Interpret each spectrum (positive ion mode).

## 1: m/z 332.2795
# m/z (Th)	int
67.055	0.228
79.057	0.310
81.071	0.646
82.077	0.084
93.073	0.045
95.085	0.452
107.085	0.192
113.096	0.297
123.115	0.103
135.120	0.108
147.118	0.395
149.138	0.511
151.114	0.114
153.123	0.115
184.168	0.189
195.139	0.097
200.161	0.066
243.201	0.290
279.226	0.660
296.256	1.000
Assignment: Ion formula probably C18H38NO4+. This scan alone may not settle the call. Observed at 315 s.

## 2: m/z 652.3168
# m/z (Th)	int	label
69.034	0.445	C4H5O+
87.045	0.100	C4H7O2+
101.060	0.108	C5H9O2+
137.098	0.251	C9H13O+
155.068	1.000
169.089	0.139
173.082	0.528	C8H13O4+
187.093	0.586
241.117	0.873
259.116	0.388	C12H19O6+
262.177	0.173
273.130	0.974	C20H17O+
359.156	0.305	C13H27O11+
635.316	0.540
Assignment: Ion formula probably C29H50NO15+. This scan alone may not settle the call. Observed at 315 s.

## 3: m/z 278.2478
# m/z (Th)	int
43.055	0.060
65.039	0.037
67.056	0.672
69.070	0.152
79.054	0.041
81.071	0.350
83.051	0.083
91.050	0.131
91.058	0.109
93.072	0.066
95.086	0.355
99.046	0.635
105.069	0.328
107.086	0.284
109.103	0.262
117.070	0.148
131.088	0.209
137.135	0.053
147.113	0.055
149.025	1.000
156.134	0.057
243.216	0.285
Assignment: The ion is C18H32NO+. Observed at 316 s.

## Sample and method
Source given for the study: unidentified soil organisms
Mass spectrometer: TripleTOF 5600
Sample: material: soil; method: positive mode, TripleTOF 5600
Study: Nitrogen deposition soil samples
Accession: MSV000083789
